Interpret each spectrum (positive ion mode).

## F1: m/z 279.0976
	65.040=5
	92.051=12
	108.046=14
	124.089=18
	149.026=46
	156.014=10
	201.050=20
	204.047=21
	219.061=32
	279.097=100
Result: Neutral losses: C6H6 to 201.050. Fragments with one fitting formula: 65.040 C5H5+. tR 227 s.

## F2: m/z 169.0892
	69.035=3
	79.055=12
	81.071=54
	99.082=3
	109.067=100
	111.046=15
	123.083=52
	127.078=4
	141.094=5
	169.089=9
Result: Neutral losses: CH2O2 to 123.083, C2H4O2 to 109.067. Fragments with one fitting formula: 81.071 C6H9+. tR 227 s.

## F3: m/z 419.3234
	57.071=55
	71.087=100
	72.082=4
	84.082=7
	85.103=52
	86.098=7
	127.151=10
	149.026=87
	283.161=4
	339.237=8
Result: Fragments with one fitting formula: 86.098 C5H12N+, 85.103 C6H13+, 84.082 C5H10N+, 71.087 C5H11+, 57.071 C4H9+. tR 227 s.

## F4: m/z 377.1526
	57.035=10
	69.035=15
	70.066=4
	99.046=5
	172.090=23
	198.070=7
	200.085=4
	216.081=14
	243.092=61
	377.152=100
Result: Ranked ion formulas (unconfirmed): C19H25N2O4S+ (89% of fragment height). Fragments with one fitting formula: 70.066 C4H8N+, 69.035 C4H5O+, 57.035 C3H5O+. tR 227 s.

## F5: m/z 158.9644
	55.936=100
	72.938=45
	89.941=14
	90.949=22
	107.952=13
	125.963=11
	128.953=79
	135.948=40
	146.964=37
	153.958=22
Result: Likely inorganic or metal-containing ion. tR 227 s.

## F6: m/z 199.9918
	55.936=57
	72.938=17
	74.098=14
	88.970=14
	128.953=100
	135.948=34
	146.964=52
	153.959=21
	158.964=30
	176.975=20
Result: Likely inorganic or metal-containing ion. tR 227 s.

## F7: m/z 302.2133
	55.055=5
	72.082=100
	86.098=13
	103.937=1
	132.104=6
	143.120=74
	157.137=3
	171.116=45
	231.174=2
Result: Fragments with one fitting formula: 86.098 C5H12N+, 72.082 C4H10N+, 55.055 C4H7+. tR 227 s.

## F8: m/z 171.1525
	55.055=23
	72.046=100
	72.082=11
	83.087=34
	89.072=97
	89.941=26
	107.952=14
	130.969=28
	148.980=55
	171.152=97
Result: Fragments with one fitting formula: 89.072 C3H9N2O+, 83.087 C6H11+. tR 227 s.

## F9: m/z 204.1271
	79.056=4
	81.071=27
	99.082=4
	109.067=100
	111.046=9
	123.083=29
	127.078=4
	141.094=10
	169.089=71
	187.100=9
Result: Neutral losses: H2O + NH3 to 169.089. Fragments with one fitting formula: 81.071 C6H9+. tR 228 s.

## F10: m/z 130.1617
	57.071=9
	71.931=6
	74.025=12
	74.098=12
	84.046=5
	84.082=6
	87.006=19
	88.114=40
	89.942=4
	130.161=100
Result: Neutral losses: C3H6 to 88.114, C4H8 to 74.098. Fragments with one fitting formula: 88.114 C5H14N+, 74.098 C4H12N+, 57.071 C4H9+. tR 229 s.

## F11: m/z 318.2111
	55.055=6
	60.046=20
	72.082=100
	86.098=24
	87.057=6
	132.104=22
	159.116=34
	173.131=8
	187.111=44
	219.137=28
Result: Fragments with one fitting formula: 87.057 C3H7N2O+, 86.098 C5H12N+, 72.082 C4H10N+, 60.046 C2H6NO+, 55.055 C4H7+. Often a marker: 86.098 (leucine or isoleucine immonium); isomers are possible. tR 229 s.

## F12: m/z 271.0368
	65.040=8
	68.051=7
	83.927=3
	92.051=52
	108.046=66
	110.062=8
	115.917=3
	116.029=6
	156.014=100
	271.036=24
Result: Fragments with one fitting formula: 68.051 C4H6N+, 65.040 C5H5+. tR 230 s.

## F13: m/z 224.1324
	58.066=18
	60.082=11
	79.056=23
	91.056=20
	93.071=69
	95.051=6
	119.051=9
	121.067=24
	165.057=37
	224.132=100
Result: Neutral losses: C3H9N to 165.057. Fragments with one fitting formula: 60.082 C3H10N+, 58.066 C3H8N+. tR 230 s.

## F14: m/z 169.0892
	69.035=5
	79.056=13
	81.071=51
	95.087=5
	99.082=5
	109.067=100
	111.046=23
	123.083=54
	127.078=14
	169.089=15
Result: Neutral losses: C2H2O to 127.078, CH2O2 to 123.083, C2H4O2 to 109.067. Fragments with one fitting formula: 81.071 C6H9+, 79.056 C6H7+. tR 230 s.

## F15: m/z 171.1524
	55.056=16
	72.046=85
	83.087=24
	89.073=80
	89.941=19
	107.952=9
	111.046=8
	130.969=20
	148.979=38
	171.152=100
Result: Fragments with one fitting formula: 72.046 C3H6NO+, 55.056 C4H7+. tR 231 s.

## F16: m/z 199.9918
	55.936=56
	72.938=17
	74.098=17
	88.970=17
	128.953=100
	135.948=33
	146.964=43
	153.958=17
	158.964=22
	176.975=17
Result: Likely inorganic or metal-containing ion. tR 232 s.

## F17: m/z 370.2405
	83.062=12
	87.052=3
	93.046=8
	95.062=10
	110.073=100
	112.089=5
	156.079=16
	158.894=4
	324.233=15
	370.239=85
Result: Neutral losses: CH2O2 to 324.233. Fragments with one fitting formula: 83.062 C4H7N2+. tR 232 s.

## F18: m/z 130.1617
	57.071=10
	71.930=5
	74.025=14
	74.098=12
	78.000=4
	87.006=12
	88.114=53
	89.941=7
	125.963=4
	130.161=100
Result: Neutral losses: C3H6 to 88.114. Fragments with one fitting formula: 88.114 C5H14N+, 74.098 C4H12N+, 57.071 C4H9+. tR 233 s.

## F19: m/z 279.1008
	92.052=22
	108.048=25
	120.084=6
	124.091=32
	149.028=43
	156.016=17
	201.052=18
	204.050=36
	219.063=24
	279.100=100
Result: Ion formula probably C10H19N2O5S+. The call may need more than this one scan. tR 234 s.
Assigned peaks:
279.100 = C10H19N2O5S+ precursor
201.052 = C7H9N2O5+ (C3H10S lost)
149.028 = C5H9O3S+
120.084 = C5H14NS+
108.048 = C3H10NOS+
92.052 = C3H10NS+
Chance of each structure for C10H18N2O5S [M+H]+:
35% gamma-Glutamylmethionine, CSCCC(NC(=O)CCC(N)C(=O)O)C(=O)O
65% none of these

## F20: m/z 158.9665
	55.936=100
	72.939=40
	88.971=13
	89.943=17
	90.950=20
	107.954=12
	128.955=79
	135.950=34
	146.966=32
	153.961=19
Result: Likely inorganic or metal-containing ion. tR 234 s.

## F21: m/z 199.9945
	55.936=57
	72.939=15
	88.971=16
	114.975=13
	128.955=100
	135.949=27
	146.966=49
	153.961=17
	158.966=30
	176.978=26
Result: Likely inorganic or metal-containing ion. tR 235 s.

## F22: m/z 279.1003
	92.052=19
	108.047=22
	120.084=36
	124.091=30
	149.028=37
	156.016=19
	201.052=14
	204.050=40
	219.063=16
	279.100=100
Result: Ion formula probably C10H19N2O5S+. The call may need more than this one scan. tR 237 s.
Assigned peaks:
279.100 = C10H19N2O5S+ precursor
201.052 = C7H9N2O5+ (C3H10S lost)
149.028 = C5H9O3S+
120.084 = C5H14NS+
108.047 = C3H10NOS+
92.052 = C3H10NS+
Chance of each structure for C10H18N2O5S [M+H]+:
35% gamma-Glutamylmethionine, CSCCC(NC(=O)CCC(N)C(=O)O)C(=O)O
65% none of these

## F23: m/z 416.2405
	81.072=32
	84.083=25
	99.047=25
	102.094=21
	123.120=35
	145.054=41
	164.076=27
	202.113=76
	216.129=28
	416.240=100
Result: Ion formula probably C19H34N3O7+. Another ion of the same compound would help confirm this. Some main peaks are unassigned, so the spectrum may be mixed. tR 239 s.

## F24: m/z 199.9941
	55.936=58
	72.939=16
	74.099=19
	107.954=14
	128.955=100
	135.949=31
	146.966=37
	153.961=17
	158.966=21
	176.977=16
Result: Likely inorganic or metal-containing ion. tR 239 s.

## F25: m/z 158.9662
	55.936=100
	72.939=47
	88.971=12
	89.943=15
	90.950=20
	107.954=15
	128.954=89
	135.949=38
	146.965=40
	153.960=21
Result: Likely inorganic or metal-containing ion. tR 242 s.

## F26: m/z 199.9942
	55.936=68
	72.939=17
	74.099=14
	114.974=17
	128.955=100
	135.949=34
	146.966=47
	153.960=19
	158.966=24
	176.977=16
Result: Likely inorganic or metal-containing ion. tR 243 s.

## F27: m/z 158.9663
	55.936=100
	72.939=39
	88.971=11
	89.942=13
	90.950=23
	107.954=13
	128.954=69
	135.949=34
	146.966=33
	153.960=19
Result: Likely inorganic or metal-containing ion. tR 246 s.

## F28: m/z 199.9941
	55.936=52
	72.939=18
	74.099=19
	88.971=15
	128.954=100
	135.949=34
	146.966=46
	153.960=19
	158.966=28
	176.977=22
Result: Likely inorganic or metal-containing ion. tR 247 s.

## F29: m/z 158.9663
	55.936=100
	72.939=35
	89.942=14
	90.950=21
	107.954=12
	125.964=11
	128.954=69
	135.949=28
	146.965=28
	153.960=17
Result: Likely inorganic or metal-containing ion. tR 250 s.

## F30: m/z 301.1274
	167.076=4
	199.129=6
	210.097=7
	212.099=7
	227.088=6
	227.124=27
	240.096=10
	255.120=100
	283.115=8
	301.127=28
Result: Ion formula probably C14H21O7+. A better scan would help confirm this. tR 250 s.

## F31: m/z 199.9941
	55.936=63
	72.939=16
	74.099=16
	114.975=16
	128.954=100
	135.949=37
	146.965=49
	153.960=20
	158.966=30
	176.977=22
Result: Likely inorganic or metal-containing ion. tR 251 s.

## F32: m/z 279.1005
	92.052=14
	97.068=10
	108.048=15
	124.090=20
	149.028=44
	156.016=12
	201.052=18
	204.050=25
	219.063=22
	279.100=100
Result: Ion formula probably C10H19N2O5S+. The call may need more than this one scan. tR 251 s.

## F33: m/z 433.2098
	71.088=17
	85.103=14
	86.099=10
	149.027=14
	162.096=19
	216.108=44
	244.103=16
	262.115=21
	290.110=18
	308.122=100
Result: Ion formula probably C21H29N4O6+. A better scan would help confirm this. tR 253 s.

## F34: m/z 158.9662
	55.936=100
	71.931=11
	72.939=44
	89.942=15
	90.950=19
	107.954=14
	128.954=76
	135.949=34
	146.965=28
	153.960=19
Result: Likely inorganic or metal-containing ion. tR 254 s.

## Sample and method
Sample origin: Mus musculus
Instrument: Q Exactive
Dataset: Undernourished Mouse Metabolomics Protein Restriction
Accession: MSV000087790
